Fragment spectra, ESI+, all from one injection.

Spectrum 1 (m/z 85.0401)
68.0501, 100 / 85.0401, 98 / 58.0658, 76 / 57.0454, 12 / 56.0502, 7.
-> Ion formula probably C3H5N2O+. This scan alone may not settle the call. RT = 674 s

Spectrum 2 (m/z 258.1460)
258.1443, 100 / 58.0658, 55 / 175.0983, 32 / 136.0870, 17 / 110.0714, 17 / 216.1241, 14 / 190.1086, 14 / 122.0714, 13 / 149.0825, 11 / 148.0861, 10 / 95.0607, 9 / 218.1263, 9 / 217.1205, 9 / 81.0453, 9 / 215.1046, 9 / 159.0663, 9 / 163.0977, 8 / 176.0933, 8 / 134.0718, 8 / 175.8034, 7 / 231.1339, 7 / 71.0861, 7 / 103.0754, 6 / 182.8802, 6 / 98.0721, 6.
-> Tentative formulas, best first: C12H16N7+ (84% of fragment height). Low-mass fragments fit 149.0825 C7H9N4+, 136.0870 C7H10N3+, 122.0714 C6H8N3+, 110.0714 C5H8N3+, 95.0607 C5H7N2+, 81.0453 C4H5N2+, 71.0861 C5H11+, 58.0658 C3H8N+. Possible markers: 110.0714 (histidine immonium). RT = 674 s

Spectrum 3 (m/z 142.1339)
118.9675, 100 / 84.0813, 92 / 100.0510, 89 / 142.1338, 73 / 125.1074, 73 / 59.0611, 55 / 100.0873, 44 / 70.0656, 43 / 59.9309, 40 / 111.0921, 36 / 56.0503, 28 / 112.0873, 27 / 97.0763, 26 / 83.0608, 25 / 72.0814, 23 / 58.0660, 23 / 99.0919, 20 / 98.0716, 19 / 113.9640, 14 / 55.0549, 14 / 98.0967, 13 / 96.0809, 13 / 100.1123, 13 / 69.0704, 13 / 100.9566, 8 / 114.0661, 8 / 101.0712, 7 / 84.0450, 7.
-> Composition C7H16N3+; not identified further. RT = 675 s.
Assigned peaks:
142.1338: precursor
125.1074: C7H13N2+ (loss of NH3)
112.0873: C5H10N3+ (loss of C2H6)
111.0921: C6H11N2+ (loss of CH5N)
100.1123: C6H14N+ (loss of CH2N2)
100.0873: C4H10N3+ (loss of C3H6)
99.0919: C5H11N2+ (loss of C2H5N)
98.0967: C6H12N+ (loss of CH4N2)
98.0716: C4H8N3+ (loss of C3H8)
97.0763: C5H9N2+ (loss of C2H7N)
96.0809: C6H10N+ (loss of CH6N2)
84.0813: C5H10N+ (loss of C2H6N2)
83.0608: C4H7N2+ (loss of C3H9N)
72.0814: C4H10N+ (loss of C3H6N2)
70.0656: C4H8N+ (loss of C3H8N2)
69.0704: C5H9+ (loss of C2H7N3)
59.0611: C2H7N2+ (loss of C5H9N)
58.0660: C3H8N+ (loss of C4H8N2)
56.0503: C3H6N+ (loss of C4H10N2)
55.0549: C4H7+ (loss of C3H9N3)

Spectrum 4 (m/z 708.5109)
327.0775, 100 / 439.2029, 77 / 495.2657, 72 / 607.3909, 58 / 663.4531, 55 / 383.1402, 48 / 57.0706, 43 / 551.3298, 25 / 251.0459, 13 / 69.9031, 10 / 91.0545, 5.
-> Losses from the precursor: C2H7N to 663.4531. Low-mass fragments fit 91.0545 C7H7+, 57.0706 C4H9+. RT = 677 s

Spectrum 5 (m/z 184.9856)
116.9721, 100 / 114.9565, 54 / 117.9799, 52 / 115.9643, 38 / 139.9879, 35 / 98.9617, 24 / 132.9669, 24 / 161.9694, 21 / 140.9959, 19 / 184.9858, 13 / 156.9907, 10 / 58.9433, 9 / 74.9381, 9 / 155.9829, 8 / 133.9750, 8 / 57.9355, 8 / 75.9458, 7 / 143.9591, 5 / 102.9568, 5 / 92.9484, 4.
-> Likely inorganic or metal-containing ion. RT = 678 s

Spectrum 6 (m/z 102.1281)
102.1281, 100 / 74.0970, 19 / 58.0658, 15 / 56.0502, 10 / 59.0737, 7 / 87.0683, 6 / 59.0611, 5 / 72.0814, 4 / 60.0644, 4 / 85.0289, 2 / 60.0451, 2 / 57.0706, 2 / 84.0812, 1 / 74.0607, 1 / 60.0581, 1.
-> [M+H]+ of C6H15N; best candidate, uncertain: Triethylamine, CCN(CC)CC. Class: Organonitrogen compounds. RT = 679 s.
Assigned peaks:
102.1281: precursor
74.0970: C4H12N+ (loss of C2H4)
72.0814: C4H10N+ (loss of C2H6)
58.0658: C3H8N+ (loss of C3H8)
57.0706: C4H9+ (loss of C2H7N)
Candidates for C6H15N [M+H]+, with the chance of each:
Triethylamine, CCN(CC)CC 0.58
N,N-dimethylbutylamine, CCCCN(C)C 0.04
hexylamine, CCCCCCN 0.03
other 0.35

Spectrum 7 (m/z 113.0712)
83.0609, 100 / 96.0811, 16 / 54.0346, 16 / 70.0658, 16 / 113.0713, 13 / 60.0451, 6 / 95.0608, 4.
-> Ion C5H9N2O+, likely [M+H]+ of C5H8N2O; structure open. RT = 680 s.
Assigned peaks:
113.0713: precursor
95.0608: C5H7N2+ (loss of H2O)
83.0609: C4H7N2+ (loss of CH2O)
70.0658: C4H8N+ (loss of HNCO)
60.0451: C2H6NO+ (loss of C3H3N)
54.0346: C3H4N+ (loss of C2H5NO)
Candidates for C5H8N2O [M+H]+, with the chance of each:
2H-pyrimidin-1-ylmethanol, OCN1C=CC=NC1 0.13
other 0.87

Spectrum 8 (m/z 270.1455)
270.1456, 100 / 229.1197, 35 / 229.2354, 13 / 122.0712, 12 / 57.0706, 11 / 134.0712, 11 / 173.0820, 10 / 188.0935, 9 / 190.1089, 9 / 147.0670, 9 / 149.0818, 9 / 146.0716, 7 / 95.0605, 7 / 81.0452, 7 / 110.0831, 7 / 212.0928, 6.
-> Ion formula probably C13H16N7+. This scan alone may not settle the call. RT = 680 s.
Assigned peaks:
270.1456: precursor
229.1197: C11H13N6+ (loss of C2H3N)
212.0928: C11H10N5+ (loss of C2H6N2)
190.1089: C9H12N5+ (loss of C4H4N2)
188.0935: C9H10N5+ (loss of C4H6N2)
173.0820: C9H9N4+ (loss of C4H7N3)
149.0818: C7H9N4+ (loss of C6H7N3)
147.0670: C7H7N4+ (loss of C6H9N3)
146.0716: C8H8N3+ (loss of C5H8N4)
134.0712: C7H8N3+ (loss of C6H8N4)
122.0712: C6H8N3+ (loss of C7H8N4)
95.0605: C5H7N2+ (loss of C8H9N5)
81.0452: C4H5N2+ (loss of C9H11N5)
57.0706: C4H9+

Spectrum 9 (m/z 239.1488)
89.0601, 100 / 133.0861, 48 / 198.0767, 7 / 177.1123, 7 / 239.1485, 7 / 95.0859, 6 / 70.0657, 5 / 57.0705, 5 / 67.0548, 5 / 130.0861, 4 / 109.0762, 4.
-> Likely pentaethylene glycol, OCCOCCOCCOCCOCCO (C10H22O6, [M+H]+). Class: Organooxygen compounds. RT = 683 s.
Assigned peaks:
239.1485: precursor
177.1123: C8H17O4+ (loss of C2H6O2)
133.0861: C6H13O3+ (loss of C4H10O3)
95.0859: C7H11+ (loss of C3H12O6)
89.0601: C4H9O2+ (loss of C6H14O4)
67.0548: C5H7+ (loss of C5H16O6)
57.0705: C4H9+ (loss of C6H14O6)
Candidates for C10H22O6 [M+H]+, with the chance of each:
pentaethylene glycol, OCCOCCOCCOCCOCCO 0.87
other 0.13

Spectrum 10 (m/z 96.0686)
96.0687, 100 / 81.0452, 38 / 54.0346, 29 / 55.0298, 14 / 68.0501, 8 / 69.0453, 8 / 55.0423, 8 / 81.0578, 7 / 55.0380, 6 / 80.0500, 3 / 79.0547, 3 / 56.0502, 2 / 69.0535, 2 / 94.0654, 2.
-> Low-mass fragments fit 81.0452 C4H5N2+, 80.0500 C5H6N+, 69.0453 C3H5N2+, 68.0501 C4H6N+, 56.0502 C3H6N+, 55.0298 C2H3N2+, 54.0346 C3H4N+. RT = 684 s

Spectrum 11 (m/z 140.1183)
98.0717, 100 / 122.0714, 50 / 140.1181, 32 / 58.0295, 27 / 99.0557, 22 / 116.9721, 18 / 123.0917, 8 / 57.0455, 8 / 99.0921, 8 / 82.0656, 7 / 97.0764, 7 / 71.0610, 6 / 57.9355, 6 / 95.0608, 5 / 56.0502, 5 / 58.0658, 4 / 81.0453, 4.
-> Composition C7H14N3+; not identified further. RT = 685 s

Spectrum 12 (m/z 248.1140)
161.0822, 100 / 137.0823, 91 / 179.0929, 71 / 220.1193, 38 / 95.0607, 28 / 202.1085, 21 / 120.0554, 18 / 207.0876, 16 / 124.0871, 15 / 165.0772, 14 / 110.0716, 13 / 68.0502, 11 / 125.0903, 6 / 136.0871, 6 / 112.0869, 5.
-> Ion formula probably C11H14N5O2+. RT = 686 s.
Assigned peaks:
220.1193: C10H14N5O+ (loss of CO)
207.0876: C9H11N4O2+ (loss of C2H3N)
202.1085: C10H12N5+ (loss of CH2O2)
179.0929: C8H11N4O+ (loss of C3H3NO)
165.0772: C7H9N4O+ (loss of C4H5NO)
161.0822: C8H9N4+ (loss of C3H5NO2)
137.0823: C6H9N4+ (loss of C5H5NO2)
136.0871: C7H10N3+ (loss of C4H4N2O2)
124.0871: C6H10N3+ (loss of C5H4N2O2)
120.0554: C6H6N3+ (loss of C5H8N2O2)
112.0869: C5H10N3+ (loss of C6H4N2O2)
110.0716: C5H8N3+ (loss of C6H6N2O2)
95.0607: C5H7N2+ (loss of C6H7N3O2)
68.0502: C4H6N+ (loss of C7H8N4O2)

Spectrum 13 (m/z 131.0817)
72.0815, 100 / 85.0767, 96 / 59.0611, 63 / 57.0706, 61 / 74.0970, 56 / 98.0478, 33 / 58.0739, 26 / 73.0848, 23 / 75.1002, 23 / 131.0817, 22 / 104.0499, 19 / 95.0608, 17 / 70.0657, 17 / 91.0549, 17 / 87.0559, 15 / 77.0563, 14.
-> Ion C5H11N2O2+, likely [M+H]+ of C5H10N2O2; structure open. RT = 687 s.
Assigned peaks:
131.0817: precursor
95.0608: C5H7N2+ (loss of 2 H2O)
87.0559: C3H7N2O+ (loss of C2H4O)
85.0767: C4H9N2+ (loss of CH2O2)
72.0815: C4H10N+ (loss of CHNO2)
70.0657: C4H8N+ (loss of CH3NO2)
59.0611: C2H7N2+ (loss of C3H4O2)
57.0706: C4H9+ (loss of CH2N2O2)

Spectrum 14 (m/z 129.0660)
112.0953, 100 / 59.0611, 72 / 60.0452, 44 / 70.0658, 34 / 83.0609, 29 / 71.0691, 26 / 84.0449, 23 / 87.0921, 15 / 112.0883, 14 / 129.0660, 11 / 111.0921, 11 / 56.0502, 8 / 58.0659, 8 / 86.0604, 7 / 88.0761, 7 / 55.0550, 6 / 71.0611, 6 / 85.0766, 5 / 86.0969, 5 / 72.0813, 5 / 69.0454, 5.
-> Composition C5H9N2O2+; not identified further. RT = 688 s.
Assigned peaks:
129.0660: precursor
86.0604: C4H8NO+ (loss of HNCO)
85.0766: C4H9N2+ (loss of CO2)
84.0449: C4H6NO+ (loss of CH3NO)
83.0609: C4H7N2+ (loss of CH2O2)
71.0611: C3H7N2+ (loss of C2H2O2)
70.0658: C4H8N+ (loss of CHNO2)
69.0454: C3H5N2+ (loss of C2H4O2)
60.0452: C2H6NO+ (loss of C3H3NO)
59.0611: C2H7N2+ (loss of C3H2O2)
58.0659: C3H8N+ (loss of C2HNO2)
56.0502: C3H6N+ (loss of C2H3NO2)
55.0550: C4H7+ (loss of CH2N2O2)

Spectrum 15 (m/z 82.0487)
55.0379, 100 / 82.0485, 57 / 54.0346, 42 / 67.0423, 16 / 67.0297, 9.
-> Losses from the precursor: HCN to 55.0379. RT = 688 s

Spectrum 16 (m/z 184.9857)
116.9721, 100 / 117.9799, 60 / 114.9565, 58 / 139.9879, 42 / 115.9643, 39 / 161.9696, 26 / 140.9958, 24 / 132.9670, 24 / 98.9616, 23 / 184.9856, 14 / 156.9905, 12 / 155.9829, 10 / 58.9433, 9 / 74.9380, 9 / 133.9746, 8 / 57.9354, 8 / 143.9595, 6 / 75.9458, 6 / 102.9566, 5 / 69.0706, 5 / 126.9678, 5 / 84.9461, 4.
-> Likely inorganic or metal-containing ion. RT = 688 s

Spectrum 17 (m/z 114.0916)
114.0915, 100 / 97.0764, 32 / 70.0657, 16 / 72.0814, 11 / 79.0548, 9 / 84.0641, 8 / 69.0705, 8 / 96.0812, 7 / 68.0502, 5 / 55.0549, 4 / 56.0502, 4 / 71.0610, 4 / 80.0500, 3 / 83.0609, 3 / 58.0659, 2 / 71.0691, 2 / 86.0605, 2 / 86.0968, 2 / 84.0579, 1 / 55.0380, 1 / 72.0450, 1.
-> Composition C6H12NO+; not identified further. RT = 689 s.
Assigned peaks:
114.0915: precursor
96.0812: C6H10N+ (loss of H2O)
86.0968: C5H12N+ (loss of CO)
86.0605: C4H8NO+ (loss of C2H4)
80.0500: C5H6N+ (loss of CH6O)
79.0548: C6H7+ (loss of H2O + NH3)
72.0814: C4H10N+ (loss of C2H2O)
72.0450: C3H6NO+ (loss of C3H6)
70.0657: C4H8N+ (loss of C2H4O)
69.0705: C5H9+ (loss of CH3NO)
68.0502: C4H6N+ (loss of C2H6O)
58.0659: C3H8N+ (loss of C3H4O)
56.0502: C3H6N+ (loss of C3H6O)
55.0549: C4H7+ (loss of C2H5NO)

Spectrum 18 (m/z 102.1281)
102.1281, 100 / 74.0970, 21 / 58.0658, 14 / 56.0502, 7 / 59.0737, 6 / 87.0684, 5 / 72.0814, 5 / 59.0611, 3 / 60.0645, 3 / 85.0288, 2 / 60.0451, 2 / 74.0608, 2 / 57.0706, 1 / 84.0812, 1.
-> [M+H]+ of C6H15N; best candidate, uncertain: Triethylamine, CCN(CC)CC. Class: Organonitrogen compounds. RT = 690 s.
Assigned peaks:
102.1281: precursor
74.0970: C4H12N+ (loss of C2H4)
72.0814: C4H10N+ (loss of C2H6)
58.0658: C3H8N+ (loss of C3H8)
57.0706: C4H9+ (loss of C2H7N)
Candidates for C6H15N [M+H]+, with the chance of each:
Triethylamine, CCN(CC)CC 0.58
N,N-dimethylbutylamine, CCCCN(C)C 0.04
hexylamine, CCCCCCN 0.03
other 0.35

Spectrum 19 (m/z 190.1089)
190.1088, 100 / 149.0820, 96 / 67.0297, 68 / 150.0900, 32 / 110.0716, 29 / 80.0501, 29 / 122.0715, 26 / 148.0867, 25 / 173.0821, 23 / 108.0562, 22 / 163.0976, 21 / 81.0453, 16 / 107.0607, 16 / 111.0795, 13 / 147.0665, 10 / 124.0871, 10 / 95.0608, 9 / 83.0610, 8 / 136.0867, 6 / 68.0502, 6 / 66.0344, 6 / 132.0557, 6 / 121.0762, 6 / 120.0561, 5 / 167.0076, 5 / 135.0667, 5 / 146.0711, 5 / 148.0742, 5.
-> Composition C9H12N5+; not identified further. This scan alone may not settle the call. RT = 691 s.
Assigned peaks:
190.1088: precursor
173.0821: C9H9N4+ (loss of NH3)
163.0976: C8H11N4+ (loss of HCN)
150.0900: C7H10N4+•
149.0820: C7H9N4+ (loss of C2H3N)
148.0867: C8H10N3+ (loss of CH2N2)
147.0665: C7H7N4+ (loss of C2H5N)
146.0711: C8H8N3+ (loss of CH4N2)
136.0867: C7H10N3+ (loss of C2H2N2)
135.0667: C6H7N4+ (loss of C3H5N)
132.0557: C7H6N3+ (loss of C2H6N2)
124.0871: C6H10N3+ (loss of C3H2N2)
122.0715: C6H8N3+ (loss of C3H4N2)
121.0762: C7H9N2+ (loss of C2H3N3)
120.0561: C6H6N3+ (loss of C3H6N2)
110.0716: C5H8N3+ (loss of C4H4N2)
108.0562: C5H6N3+ (loss of C4H6N2)
107.0607: C6H7N2+ (loss of C3H5N3)
95.0608: C5H7N2+ (loss of C4H5N3)
83.0610: C4H7N2+ (loss of C5H5N3)
81.0453: C4H5N2+ (loss of C5H7N3)
80.0501: C5H6N+ (loss of C4H6N4)
68.0502: C4H6N+ (loss of C5H6N4)
67.0297: C3H3N2+ (loss of C6H9N3)
66.0344: C4H4N+ (loss of C5H8N4)

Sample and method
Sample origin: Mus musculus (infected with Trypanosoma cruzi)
Instrument: Q Exactive
Preparation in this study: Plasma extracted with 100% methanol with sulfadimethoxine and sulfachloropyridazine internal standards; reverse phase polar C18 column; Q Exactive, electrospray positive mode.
Extract: methanol (100%)
Health: acute Chagas disease
Treatment: carnitine
Material: blood plasma
Method: polar C18, positive mode, Q Exactive
Latitude and longitude as deposited: 35.19 N, 97.44 W
Title: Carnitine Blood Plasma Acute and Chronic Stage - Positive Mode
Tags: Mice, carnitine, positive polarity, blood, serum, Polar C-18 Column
